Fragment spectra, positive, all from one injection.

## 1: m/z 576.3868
147.119 54
157.106 100
253.193 122 C19H25+
271.206 87 C19H27O+
558.375 72 C33H52NO6+ loss of H2O
576.389 999 C33H54NO7+ (precursor)
Result: Tentatively 3beta-{O-glucopyranosyloxy}-22alphaN-spirosol-5-ene, CC1CCC2(NC1)OC1CC3C4CC=C5CC(OC6OC(CO)C(O)C(O)C6O)CCC5(C)C4CCC3(C)C1C2C or a related isomer (C33H53NO7, [M+H]+). Class: Steroids and steroid derivatives. (p = 0.51). Retention 192 s.
Structure candidates for C33H53NO7 [M+H]+, most likely first: 20% 3beta-{O-glucopyranosyloxy}-22alphaN-spirosol-5-ene, CC1CCC2(NC1)OC1CC3C4CC=C5CC(OC6OC(CO)C(O)C(O)C6O)CCC5(C)C4CCC3(C)C1C2C | 5% CC1CCC2(OC1)OC1CC3C4CC=C5CC(OC6OC(CO)C(O)C(O)C6N)CCC5(C)C4CCC3(C)C1C2C | 75% not listed

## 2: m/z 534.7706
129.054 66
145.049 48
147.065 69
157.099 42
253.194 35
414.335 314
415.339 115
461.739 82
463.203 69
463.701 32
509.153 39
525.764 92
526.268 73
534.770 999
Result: No confident match or formula. Retention 198 s.

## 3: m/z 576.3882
121.099 19
126.124 28
147.118 30 C11H15+
157.099 29
159.118 27
251.176 21
253.194 164 C19H25+
254.196 24
271.207 37 C19H27O+
396.318 19
558.378 81 C33H52NO6+ loss of H2O
559.379 27
574.371 31
576.389 999 C33H54NO7+ (precursor)
Result: C33H54NO7+; most likely C33H53NO7 as [M+H]+. No structure assigned. Class: Steroids and steroid derivatives. This scan alone may not settle the call. (p = 0.72). Retention 198 s.
Structure candidates, most likely first: 42% 3beta-{O-glucopyranosyloxy}-22alphaN-spirosol-5-ene, CC1CCC2(NC1)OC1CC3C4CC=C5CC(OC6OC(CO)C(O)C(O)C6O)CCC5(C)C4CCC3(C)C1C2C as [M+H]+ | 5% CC1CCC2(OC1)OC1CC3C4CC=C5CC(OC6OC7COC(C7O)C6O)CCC5(C)C4CCC3(C)C1C2C as [M+NH4]+ | 53% not listed

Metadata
Organism: Solanum umbelliferum
Acquired on: maXis
This injection: material: leaf; method: maXis QTOF, C18, positive mode
Data set: 3D Nightshade MaXis
Keywords: Plant, Metabolomics, Untargeted Metabolomics, Nightshade
Accession: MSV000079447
